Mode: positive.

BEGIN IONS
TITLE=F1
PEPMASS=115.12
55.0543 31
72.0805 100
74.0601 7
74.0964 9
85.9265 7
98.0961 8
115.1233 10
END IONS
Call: Unknown. Eluted at 94 s.

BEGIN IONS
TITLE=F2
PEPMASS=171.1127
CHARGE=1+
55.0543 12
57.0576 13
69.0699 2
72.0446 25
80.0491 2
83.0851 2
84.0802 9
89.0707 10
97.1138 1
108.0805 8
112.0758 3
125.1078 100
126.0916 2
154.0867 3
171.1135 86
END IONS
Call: Small ions: 108.0805 C7H10N+, 89.0707 C3H9N2O+, 72.0446 C3H6NO+, 55.0543 C4H7+. Eluted at 97 s.

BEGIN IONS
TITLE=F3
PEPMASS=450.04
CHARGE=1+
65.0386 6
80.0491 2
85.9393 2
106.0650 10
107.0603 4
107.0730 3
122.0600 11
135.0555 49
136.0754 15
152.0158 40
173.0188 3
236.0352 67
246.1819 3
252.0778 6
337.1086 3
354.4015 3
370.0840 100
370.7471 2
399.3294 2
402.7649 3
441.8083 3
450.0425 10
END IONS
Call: Small ions: 136.0754 C8H10NO+, 122.0600 C7H8NO+, 106.0650 C7H8N+, 65.0386 C5H5+. Eluted at 204 s.

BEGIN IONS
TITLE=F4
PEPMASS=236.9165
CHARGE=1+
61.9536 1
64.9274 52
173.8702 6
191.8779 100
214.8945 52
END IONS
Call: Reads as inorganic or metal-containing ion. Eluted at 207 s.

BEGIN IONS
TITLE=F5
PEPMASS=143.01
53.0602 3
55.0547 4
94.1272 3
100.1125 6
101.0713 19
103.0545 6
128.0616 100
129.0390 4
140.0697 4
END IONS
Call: No annotation. Eluted at 215 s.

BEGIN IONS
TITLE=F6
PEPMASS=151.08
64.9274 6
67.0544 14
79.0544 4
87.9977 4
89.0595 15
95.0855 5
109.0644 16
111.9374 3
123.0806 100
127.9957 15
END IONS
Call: Small ions: 89.0595 C4H9O2+. Eluted at 228 s.

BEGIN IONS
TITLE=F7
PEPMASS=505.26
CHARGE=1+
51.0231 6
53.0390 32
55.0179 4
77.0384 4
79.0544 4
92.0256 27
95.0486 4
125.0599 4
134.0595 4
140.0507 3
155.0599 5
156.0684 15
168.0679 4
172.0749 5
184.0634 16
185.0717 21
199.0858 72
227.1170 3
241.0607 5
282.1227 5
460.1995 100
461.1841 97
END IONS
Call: Small ions: 53.0390 C4H5+, 51.0231 C4H3+. Eluted at 234 s.

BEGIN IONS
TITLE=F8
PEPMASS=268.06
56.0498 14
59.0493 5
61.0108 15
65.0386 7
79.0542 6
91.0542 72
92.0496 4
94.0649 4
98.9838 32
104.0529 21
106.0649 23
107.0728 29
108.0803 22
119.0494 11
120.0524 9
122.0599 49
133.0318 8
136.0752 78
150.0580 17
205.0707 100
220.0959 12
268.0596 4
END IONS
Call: Small ions: 91.0542 C7H7+, 79.0542 C6H7+, 65.0386 C5H5+, 56.0498 C3H6N+. Eluted at 239 s.

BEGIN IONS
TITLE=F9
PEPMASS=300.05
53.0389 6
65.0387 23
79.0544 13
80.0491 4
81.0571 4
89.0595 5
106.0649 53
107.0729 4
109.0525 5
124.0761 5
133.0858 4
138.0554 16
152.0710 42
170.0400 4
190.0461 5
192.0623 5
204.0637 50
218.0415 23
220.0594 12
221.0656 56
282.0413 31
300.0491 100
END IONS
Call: Small ions: 89.0595 C4H9O2+, 80.0491 C5H6N+, 79.0544 C6H7+, 65.0387 C5H5+, 53.0389 C4H5+. Eluted at 239 s.

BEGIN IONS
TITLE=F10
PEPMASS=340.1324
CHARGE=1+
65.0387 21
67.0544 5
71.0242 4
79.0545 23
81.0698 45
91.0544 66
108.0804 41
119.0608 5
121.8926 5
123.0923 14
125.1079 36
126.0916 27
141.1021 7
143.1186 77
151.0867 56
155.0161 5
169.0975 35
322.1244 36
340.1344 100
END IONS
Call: Small ions: 169.0975 C8H13N2O2+, 151.0867 C8H11N2O+, 141.1021 C7H13N2O+, 126.0916 C7H12NO+, 108.0804 C7H10N+, 91.0544 C7H7+, 81.0698 C6H9+, 79.0545 C6H7+, 71.0242 C2H3N2O+, 67.0544 C5H7+, 65.0387 C5H5+. Eluted at 240 s.

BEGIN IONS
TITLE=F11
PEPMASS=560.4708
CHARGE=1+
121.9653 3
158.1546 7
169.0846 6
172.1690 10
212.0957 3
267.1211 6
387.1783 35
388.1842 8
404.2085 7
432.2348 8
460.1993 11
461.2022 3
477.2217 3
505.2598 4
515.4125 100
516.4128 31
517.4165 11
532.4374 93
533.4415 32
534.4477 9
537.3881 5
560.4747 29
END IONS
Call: Small ions: 172.1690 C10H22NO+. Eluted at 241 s.

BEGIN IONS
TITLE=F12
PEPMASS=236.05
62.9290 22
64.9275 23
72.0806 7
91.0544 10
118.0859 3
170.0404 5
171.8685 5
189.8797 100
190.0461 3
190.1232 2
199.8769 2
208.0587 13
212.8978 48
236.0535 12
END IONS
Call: Reads as inorganic or metal-containing ion. Eluted at 248 s.

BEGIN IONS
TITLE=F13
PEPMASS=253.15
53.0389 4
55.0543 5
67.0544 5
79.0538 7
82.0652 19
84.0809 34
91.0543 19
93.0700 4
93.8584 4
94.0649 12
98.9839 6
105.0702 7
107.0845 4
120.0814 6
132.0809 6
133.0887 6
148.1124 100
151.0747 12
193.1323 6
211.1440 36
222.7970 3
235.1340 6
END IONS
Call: Small ions: 148.1124 C10H14N+, 132.0809 C9H10N+, 84.0809 C5H10N+, 82.0652 C5H8N+. Eluted at 248 s.

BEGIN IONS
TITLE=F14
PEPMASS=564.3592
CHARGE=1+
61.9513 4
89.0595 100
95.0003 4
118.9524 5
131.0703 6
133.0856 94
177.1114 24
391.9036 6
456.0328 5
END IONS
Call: Small ions: 133.0856 C6H13O3+, 131.0703 C6H11O3+, 89.0595 C4H9O2+. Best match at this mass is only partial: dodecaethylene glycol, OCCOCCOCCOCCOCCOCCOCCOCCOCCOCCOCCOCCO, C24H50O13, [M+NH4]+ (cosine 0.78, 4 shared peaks). Eluted at 249 s.

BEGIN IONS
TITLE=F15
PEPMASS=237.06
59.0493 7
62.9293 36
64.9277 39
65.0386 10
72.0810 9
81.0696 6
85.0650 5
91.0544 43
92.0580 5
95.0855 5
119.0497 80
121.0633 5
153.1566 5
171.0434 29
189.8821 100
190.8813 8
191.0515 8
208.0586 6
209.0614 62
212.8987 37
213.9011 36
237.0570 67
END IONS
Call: Small ions: 91.0544 C7H7+, 85.0650 C5H9O+, 65.0386 C5H5+, 59.0493 C3H7O+. Eluted at 253 s.

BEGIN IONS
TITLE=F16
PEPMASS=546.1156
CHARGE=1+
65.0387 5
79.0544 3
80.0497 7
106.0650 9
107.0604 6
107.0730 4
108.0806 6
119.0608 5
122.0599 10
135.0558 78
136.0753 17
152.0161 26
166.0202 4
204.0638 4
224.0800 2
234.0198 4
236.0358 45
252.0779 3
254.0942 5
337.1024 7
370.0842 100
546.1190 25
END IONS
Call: Small ions: 136.0753 C8H10NO+, 122.0599 C7H8NO+, 108.0806 C7H10N+, 107.0604 C6H7N2+, 106.0650 C7H8N+, 80.0497 C5H6N+, 65.0387 C5H5+. Eluted at 254 s.

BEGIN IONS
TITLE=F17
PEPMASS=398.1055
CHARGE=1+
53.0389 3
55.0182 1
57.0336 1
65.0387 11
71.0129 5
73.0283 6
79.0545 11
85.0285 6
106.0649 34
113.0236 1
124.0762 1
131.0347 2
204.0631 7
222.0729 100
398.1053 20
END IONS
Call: Small ions: 106.0649 C7H8N+, 85.0285 C4H5O2+, 79.0545 C6H7+, 73.0283 C3H5O2+, 65.0387 C5H5+. Eluted at 261 s.

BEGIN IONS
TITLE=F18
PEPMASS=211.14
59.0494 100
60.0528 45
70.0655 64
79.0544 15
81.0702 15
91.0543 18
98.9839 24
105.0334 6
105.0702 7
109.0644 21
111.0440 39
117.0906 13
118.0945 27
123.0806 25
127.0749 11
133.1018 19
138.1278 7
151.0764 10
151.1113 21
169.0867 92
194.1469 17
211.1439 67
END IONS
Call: Small ions: 138.1278 C9H16N+, 117.0906 C6H13O2+, 59.0494 C3H7O+. Eluted at 263 s.

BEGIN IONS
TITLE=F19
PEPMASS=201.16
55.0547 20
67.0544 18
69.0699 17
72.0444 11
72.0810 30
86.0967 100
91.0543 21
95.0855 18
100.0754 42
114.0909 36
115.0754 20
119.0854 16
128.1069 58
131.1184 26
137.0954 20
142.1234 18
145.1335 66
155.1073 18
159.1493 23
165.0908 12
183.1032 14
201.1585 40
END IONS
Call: Small ions: 159.1493 C8H19N2O+, 145.1335 C7H17N2O+, 128.1069 C7H14NO+, 115.0754 C6H11O2+, 114.0909 C6H12NO+, 100.0754 C5H10NO+, 95.0855 C7H11+, 86.0967 C5H12N+, 72.0810 C4H10N+, 72.0444 C3H6NO+, 69.0699 C5H9+, 67.0544 C5H7+. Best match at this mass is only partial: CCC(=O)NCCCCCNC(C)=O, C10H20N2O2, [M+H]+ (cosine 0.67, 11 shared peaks). Eluted at 271 s.

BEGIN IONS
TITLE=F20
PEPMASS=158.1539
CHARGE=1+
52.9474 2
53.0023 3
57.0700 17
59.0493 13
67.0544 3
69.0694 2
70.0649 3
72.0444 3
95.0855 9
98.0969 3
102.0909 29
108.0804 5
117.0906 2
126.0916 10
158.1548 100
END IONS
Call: Small ions: 102.0909 C5H12NO+, 72.0444 C3H6NO+, 70.0649 C4H8N+, 59.0493 C3H7O+, 57.0700 C4H9+. Eluted at 272 s.

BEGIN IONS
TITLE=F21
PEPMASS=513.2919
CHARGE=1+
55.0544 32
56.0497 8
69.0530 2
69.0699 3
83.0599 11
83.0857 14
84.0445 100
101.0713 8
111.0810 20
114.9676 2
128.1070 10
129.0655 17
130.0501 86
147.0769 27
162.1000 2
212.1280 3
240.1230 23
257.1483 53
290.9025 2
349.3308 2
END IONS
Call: The ion at 257.1483 would be the monomer if this is a proton-bound dimer. Small ions: 130.0501 C5H8NO3+, 129.0655 C5H9N2O2+, 128.1070 C7H14NO+, 101.0713 C4H9N2O+, 84.0445 C4H6NO+, 83.0857 C6H11+, 83.0599 C4H7N2+, 56.0497 C3H6N+, 55.0544 C4H7+. Eluted at 272 s.

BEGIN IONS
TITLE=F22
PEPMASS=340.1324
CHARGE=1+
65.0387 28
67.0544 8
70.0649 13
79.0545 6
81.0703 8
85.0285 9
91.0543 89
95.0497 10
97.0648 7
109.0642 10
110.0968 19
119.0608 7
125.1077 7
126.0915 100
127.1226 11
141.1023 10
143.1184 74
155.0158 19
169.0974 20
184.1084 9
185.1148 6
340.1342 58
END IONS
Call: Small ions: 169.0974 C8H13N2O2+, 141.1023 C7H13N2O+, 127.1226 C7H15N2+, 126.0915 C7H12NO+, 125.1077 C7H13N2+, 119.0608 C7H7N2+, 110.0968 C7H12N+, 97.0648 C6H9O+, 91.0543 C7H7+, 85.0285 C4H5O2+, 81.0703 C6H9+, 79.0545 C6H7+, 70.0649 C4H8N+, 67.0544 C5H7+, 65.0387 C5H5+. Eluted at 275 s.

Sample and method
Organism: Homo sapiens
MS platform: Q Exactive
Method: pHILIC, Q Exactive, positive mode MS/MS
Material: urine
Extract: chloroform/methanol/water (1:3:1)
Clinical group: resistant hypertension patients
Smoking: NonSmoker
Title: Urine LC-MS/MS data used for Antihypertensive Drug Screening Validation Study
